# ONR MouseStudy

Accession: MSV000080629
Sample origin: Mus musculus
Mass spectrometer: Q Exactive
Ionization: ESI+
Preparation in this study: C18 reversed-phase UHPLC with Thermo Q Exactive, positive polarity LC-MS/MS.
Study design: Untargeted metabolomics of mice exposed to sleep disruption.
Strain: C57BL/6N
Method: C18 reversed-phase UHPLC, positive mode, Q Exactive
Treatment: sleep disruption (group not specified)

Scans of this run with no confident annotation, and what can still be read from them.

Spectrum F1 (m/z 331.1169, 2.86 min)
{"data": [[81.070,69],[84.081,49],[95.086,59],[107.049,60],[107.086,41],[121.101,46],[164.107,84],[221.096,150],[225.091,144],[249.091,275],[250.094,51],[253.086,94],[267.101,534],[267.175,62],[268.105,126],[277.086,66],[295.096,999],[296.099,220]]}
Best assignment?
Best ion formula, uncertain: C16H20NaO6+. This scan alone may not settle the call.

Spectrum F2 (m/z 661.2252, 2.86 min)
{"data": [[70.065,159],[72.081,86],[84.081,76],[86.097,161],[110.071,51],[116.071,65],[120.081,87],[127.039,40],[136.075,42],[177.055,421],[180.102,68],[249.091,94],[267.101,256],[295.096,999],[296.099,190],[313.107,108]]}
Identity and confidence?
Low-mass fragments fit 120.081 C8H10N+, 116.071 C5H10NO2+, 86.097 C5H12N+, 84.081 C5H10N+, 72.081 C4H10N+, 70.065 C4H8N+. No confident formula. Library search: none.

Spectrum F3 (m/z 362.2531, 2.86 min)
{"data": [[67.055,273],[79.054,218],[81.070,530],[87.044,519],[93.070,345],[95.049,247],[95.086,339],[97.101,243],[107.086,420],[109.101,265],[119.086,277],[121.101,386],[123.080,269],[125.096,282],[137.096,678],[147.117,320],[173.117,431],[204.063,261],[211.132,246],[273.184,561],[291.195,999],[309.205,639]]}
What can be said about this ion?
[M+NH4]+ of C18H32O6; a weak lead is delta14-9-PhytoF, CCC(O)C=CC(O)C1CC(O)C(CCCCCCCC(=O)O)O1 or something close to it.
Chance of each structure for C18H32O6 [M+NH4]+: delta14-10-PhytoF, CCC(O)C=CC1OC(C(O)CCCCCCCC(=O)O)CC1O: 13% | delta14-9-PhytoF, CCC(O)C=CC(O)C1CC(O)C(CCCCCCCC(=O)O)O1: 9% | delta10-13-PhytoF, CCC1OC(C(O)C=CC(O)CCCCCCCC(=O)O)CC1O: 4% | FA 18:2+4O, CCC(O)C1CC(O)C(C=CC(O)CCCCCCCC(=O)O)O1: 4% | other: 70%
Peaks: 309.205 = C18H29O4+ (loss of 2 H2O + NH3) | 291.195 = C18H27O3+ (loss of H9NO3) | 273.184 = C18H25O2+ (loss of H11NO4) | 173.117 = C9H17O3+ (loss of C9H19NO3) | 147.117 = C11H15+ | 137.096 = C9H13O+ | 125.096 = C8H13O+ | 123.080 = C8H11O+ | 119.086 = C9H11+ | 109.101 = C8H13+ | 107.086 = C8H11+ | 97.101 = C7H13+ | 95.086 = C7H11+ | 95.049 = C6H7O+ | 93.070 = C7H9+ | 87.044 = C4H7O2+ | 81.070 = C6H9+ | 79.054 = C6H7+ | 67.055 = C5H7+

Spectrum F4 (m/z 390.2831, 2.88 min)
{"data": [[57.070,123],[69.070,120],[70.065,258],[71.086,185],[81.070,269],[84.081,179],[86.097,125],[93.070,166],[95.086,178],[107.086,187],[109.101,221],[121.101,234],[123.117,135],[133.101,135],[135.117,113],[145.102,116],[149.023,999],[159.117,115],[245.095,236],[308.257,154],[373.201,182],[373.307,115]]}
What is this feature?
Best ion formula, uncertain: C20H40NO6+. This scan alone may not settle the call.
Peaks: 308.257 = C19H34NO2+ (loss of CH6O4) | 159.117 = C12H15+ | 149.023 = C8H5O3+ | 145.102 = C11H13+ | 135.117 = C10H15+ | 123.117 = C9H15+ | 109.101 = C8H13+ | 107.086 = C8H11+ | 95.086 = C7H11+ | 93.070 = C7H9+ | 81.070 = C6H9+ | 71.086 = C5H11+ | 69.070 = C5H9+ | 57.070 = C4H9+

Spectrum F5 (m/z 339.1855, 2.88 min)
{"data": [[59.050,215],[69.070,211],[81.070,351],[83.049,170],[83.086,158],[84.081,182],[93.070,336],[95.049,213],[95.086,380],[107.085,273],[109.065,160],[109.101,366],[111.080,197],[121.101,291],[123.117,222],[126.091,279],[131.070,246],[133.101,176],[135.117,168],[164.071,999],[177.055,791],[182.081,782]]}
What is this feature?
Low-mass fragments fit 135.117 C10H15+, 123.117 C9H15+, 109.101 C8H13+, 107.085 C8H11+, 95.086 C7H11+, 93.070 C7H9+, 84.081 C5H10N+, 83.086 C6H11+, 83.049 C5H7O+, 81.070 C6H9+, 69.070 C5H9+, 59.050 C3H7O+. No confident formula. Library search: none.

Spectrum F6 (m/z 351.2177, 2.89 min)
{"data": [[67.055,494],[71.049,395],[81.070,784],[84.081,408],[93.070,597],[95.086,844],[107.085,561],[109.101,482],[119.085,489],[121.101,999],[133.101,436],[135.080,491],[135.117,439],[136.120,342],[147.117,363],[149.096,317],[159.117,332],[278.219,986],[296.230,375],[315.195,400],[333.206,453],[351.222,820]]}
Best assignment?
Mass differences fit H2O to 333.206, 2 H2O to 315.195. Low-mass fragments fit 159.117 C12H15+, 147.117 C11H15+, 135.117 C10H15+, 119.085 C9H11+, 109.101 C8H13+, 107.085 C8H11+, 95.086 C7H11+, 93.070 C7H9+, 84.081 C5H10N+, 81.070 C6H9+, 71.049 C4H7O+, 67.055 C5H7+. No confident formula. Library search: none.

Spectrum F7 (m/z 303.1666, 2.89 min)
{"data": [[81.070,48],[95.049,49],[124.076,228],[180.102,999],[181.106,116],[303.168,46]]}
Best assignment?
Ranked ion formulas (unconfirmed): C12H23N4O5+ (score 0.13, explains 97%). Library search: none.

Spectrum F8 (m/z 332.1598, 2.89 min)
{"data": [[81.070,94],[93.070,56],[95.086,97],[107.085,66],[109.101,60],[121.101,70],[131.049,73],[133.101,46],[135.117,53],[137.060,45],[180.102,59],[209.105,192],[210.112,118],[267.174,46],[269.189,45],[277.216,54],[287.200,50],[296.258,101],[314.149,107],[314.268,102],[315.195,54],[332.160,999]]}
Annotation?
Best ion formula, uncertain: C17H22N3O4+. This scan alone may not settle the call.
Chance of each structure for C17H18N2O4 [M+NH4]+: DMCM, CCc1c(C(=O)OC)ncc2[nH]c3cc(OC)c(OC)cc3c12: 29% | other: 71%
Peaks: 332.160 = precursor | 314.149 = C17H20N3O3+ (loss of H2O) | 210.112 = C11H16NO3+ (loss of C6H6N2O) | 209.105 = C11H15NO3+• | 180.102 = C10H14NO2+ (loss of C7H8N2O2) | 137.060 = C8H9O2+ (loss of C9H13N3O2) | 135.117 = C10H15+ (loss of C7H7N3O4) | 131.049 = C9H7O+ | 109.101 = C8H13+ | 107.085 = C8H11+ | 95.086 = C7H11+ | 93.070 = C7H9+ | 81.070 = C6H9+

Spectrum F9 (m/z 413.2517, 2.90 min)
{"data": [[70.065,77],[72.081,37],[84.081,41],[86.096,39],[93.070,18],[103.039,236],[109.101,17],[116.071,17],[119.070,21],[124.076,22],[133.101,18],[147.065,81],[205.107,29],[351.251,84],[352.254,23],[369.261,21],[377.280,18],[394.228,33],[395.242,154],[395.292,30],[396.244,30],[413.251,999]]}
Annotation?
Mass differences fit H2O to 395.242. Low-mass fragments fit 119.070 C5H11O3+, 116.071 C5H10NO2+, 109.101 C8H13+, 103.039 C4H7O3+, 93.070 C7H9+, 86.096 C5H12N+, 84.081 C5H10N+, 72.081 C4H10N+, 70.065 C4H8N+. No confident formula. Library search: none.

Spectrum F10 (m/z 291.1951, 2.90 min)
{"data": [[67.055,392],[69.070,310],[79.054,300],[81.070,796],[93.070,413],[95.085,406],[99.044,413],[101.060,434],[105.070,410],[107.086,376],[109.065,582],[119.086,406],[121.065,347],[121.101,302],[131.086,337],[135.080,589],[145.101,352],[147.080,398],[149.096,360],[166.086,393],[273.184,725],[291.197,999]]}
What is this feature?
Mass differences fit H2O to 273.184. Low-mass fragments fit 145.101 C11H13+, 131.086 C10H11+, 119.086 C9H11+, 107.086 C8H11+, 105.070 C8H9+, 95.085 C7H11+, 93.070 C7H9+, 81.070 C6H9+, 79.054 C6H7+, 69.070 C5H9+, 67.055 C5H7+. No confident formula. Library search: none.

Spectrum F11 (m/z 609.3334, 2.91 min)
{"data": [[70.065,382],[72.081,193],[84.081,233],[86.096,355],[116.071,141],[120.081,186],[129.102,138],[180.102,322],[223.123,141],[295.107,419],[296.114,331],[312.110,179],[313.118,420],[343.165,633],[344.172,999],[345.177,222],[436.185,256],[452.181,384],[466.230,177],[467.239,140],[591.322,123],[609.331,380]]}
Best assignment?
Mass differences fit H2O to 591.322. Low-mass fragments fit 120.081 C8H10N+, 116.071 C5H10NO2+, 86.096 C5H12N+, 84.081 C5H10N+, 72.081 C4H10N+, 70.065 C4H8N+. No confident formula. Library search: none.

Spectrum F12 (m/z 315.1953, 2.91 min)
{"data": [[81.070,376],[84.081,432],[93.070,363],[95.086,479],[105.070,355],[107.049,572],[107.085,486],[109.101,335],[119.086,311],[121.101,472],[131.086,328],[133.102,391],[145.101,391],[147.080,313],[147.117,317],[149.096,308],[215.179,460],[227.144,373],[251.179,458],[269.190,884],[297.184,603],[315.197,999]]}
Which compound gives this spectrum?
Mass differences fit H2O to 297.184, CH2O2 to 269.190, CH2O2 + H2O to 251.179. Low-mass fragments fit 147.117 C11H15+, 145.101 C11H13+, 131.086 C10H11+, 119.086 C9H11+, 109.101 C8H13+, 107.085 C8H11+, 105.070 C8H9+, 95.086 C7H11+, 93.070 C7H9+, 84.081 C5H10N+, 81.070 C6H9+. No confident formula. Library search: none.

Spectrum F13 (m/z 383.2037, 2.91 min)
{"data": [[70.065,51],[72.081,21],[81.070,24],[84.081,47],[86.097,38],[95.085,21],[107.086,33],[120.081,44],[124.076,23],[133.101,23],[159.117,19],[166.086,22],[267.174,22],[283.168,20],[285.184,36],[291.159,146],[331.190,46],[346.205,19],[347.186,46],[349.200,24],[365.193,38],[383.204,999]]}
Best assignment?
Mass differences fit H2O to 365.193. Low-mass fragments fit 159.117 C12H15+, 120.081 C8H10N+, 107.086 C8H11+, 95.085 C7H11+, 86.097 C5H12N+, 84.081 C5H10N+, 81.070 C6H9+, 72.081 C4H10N+, 70.065 C4H8N+. Ranked ion formulas (unconfirmed): C14H32N4O6P+ (score 0.10, explains 96%). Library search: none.

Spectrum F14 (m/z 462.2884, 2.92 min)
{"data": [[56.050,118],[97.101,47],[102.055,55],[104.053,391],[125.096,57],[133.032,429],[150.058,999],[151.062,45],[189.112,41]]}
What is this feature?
Best ion formula, uncertain: C23H44NO6S+.
Peaks: 189.112 = C9H17O4+ | 150.058 = C5H12NO2S+ | 133.032 = C5H9O2S+ | 125.096 = C8H13O+ | 104.053 = C4H10NS+ | 102.055 = C4H8NO2+ | 97.101 = C7H13+ | 56.050 = C3H6N+

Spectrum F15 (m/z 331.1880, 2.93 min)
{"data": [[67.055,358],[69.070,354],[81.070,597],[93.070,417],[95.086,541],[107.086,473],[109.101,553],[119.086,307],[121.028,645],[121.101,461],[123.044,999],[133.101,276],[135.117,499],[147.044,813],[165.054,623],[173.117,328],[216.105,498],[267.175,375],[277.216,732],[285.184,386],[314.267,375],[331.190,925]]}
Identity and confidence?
Mass differences fit CH2O2 to 285.184. Low-mass fragments fit 135.117 C10H15+, 119.086 C9H11+, 109.101 C8H13+, 107.086 C8H11+, 95.086 C7H11+, 93.070 C7H9+, 81.070 C6H9+, 69.070 C5H9+, 67.055 C5H7+. No confident formula. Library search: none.
